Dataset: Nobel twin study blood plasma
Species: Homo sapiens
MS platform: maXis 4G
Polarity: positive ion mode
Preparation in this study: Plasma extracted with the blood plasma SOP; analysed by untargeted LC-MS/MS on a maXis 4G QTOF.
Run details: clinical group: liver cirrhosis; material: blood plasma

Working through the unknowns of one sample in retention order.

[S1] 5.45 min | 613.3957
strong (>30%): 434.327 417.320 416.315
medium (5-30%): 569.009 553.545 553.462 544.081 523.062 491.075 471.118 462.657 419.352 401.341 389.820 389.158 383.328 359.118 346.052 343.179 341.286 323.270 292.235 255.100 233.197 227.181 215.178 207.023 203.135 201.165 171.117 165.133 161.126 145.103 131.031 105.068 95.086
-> Ion formula probably C33H57O10+. This scan alone may not settle the call.

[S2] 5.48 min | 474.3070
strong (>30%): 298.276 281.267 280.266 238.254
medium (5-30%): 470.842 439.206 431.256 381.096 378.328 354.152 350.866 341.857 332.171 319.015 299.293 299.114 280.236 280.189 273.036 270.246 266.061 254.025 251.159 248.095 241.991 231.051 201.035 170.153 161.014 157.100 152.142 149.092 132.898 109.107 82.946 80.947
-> Ion formula probably C24H44NO8+.

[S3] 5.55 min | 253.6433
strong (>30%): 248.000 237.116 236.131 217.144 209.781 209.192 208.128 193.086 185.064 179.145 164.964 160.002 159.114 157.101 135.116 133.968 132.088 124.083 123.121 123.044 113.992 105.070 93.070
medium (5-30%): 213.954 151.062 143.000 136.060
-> No formula scored well. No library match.

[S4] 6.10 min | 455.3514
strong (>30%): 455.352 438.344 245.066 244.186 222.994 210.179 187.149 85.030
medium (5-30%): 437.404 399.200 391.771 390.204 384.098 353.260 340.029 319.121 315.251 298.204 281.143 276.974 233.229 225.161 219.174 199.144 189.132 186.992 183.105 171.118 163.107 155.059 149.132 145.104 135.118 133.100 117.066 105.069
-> Ion formula probably C30H47O3+. Much of the strong signal is not assigned to this ion.

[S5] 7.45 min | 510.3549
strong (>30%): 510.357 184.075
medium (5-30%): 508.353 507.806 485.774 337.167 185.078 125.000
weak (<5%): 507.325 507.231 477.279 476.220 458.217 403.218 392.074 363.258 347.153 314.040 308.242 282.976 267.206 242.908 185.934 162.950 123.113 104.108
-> C25H53NO7P+; most likely C25H52NO7P as [M+H]+. No structure assigned. Confidence 0.83.
Peaks:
  125.000 = C2H6O4P+
  184.075 = C12H10NO+
  510.357 = C25H53NO7P+ (precursor)

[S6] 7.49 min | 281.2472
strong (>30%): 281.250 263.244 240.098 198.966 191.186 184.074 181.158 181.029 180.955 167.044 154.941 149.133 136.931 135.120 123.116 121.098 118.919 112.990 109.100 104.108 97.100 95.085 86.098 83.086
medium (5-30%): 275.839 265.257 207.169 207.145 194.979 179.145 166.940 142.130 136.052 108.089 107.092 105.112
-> By mass alone: 95.085 C7H11+, 83.086 C6H11+. No formula scored well. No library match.

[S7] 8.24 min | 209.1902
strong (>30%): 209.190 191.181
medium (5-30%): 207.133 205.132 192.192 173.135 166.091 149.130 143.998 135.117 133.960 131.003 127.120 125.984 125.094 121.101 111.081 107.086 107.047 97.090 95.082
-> Ion formula probably C14H25O+.

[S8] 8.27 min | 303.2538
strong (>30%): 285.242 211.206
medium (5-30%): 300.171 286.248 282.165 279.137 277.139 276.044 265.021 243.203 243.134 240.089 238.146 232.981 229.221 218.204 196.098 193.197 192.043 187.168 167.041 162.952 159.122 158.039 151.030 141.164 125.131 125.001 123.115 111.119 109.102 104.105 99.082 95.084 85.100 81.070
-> Tentatively the lipid MG 14:0 (C17H34O4, [M+H]+). Confidence 0.56.
Peaks:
  81.070 = C6H9+
  125.131 = C9H17+
  141.164 = C10H21+
  187.168 = C11H23O2+
  211.206 = C14H27O+ (C3H8O3 lost)
  285.242 = C17H33O3+ (H2O lost)

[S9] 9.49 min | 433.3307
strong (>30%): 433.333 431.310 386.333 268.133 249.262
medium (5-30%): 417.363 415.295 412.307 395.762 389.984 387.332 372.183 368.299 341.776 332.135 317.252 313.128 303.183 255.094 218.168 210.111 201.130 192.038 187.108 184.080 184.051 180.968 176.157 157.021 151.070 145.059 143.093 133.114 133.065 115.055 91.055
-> Ion formula probably C27H45O4+. Much of the strong signal is not assigned to this ion.

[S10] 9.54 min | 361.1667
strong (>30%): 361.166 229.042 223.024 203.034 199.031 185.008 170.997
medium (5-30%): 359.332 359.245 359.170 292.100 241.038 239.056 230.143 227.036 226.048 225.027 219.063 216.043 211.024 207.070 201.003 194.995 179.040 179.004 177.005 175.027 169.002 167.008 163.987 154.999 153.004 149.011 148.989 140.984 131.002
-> No formula scored well. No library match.

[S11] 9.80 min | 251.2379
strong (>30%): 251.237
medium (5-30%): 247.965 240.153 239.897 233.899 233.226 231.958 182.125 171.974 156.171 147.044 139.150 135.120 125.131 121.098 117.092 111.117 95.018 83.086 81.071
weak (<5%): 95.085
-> Ion formula probably C17H31O+. This scan alone may not settle the call.

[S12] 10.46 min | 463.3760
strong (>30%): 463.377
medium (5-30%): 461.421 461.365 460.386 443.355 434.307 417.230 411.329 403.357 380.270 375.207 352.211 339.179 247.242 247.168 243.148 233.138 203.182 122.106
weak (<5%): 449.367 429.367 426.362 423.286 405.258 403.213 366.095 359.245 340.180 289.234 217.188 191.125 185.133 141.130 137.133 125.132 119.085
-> By mass alone: 137.133 C10H17+, 125.132 C9H17+, 119.085 C9H11+. No formula scored well. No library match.

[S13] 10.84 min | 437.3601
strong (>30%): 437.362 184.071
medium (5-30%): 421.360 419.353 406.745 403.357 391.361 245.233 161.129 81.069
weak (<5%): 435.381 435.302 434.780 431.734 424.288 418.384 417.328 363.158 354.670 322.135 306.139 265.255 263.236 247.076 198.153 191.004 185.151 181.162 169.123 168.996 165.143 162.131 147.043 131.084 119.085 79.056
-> By mass alone: 169.123 C10H17O2+, 119.085 C9H11+. No formula scored well. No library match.

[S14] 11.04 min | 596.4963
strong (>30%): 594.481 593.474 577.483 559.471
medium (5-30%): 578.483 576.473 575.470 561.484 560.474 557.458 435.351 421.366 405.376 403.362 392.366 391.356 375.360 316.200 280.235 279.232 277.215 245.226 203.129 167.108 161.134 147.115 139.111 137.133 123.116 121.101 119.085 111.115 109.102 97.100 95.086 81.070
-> Ion formula probably C36H67O6+. What was isolated is the M+1 isotope of that ion.

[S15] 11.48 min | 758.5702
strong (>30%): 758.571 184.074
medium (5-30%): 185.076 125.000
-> Tentatively the lipid PC 34:2 (C42H80NO8P, [M+H]+). Confidence 0.54.
Peaks:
  125.000 = C2H6O4P+
  184.074 = C5H15NO4P+
  758.571 = C42H81NO8P+ (precursor)

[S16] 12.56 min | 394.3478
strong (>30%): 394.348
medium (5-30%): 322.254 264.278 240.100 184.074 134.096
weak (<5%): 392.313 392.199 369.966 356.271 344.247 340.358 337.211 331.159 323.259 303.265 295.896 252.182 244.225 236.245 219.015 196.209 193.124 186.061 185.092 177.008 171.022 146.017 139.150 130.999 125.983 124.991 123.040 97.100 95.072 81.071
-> By mass alone: 134.096 C9H12N+, 81.071 C6H9+. No formula scored well. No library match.
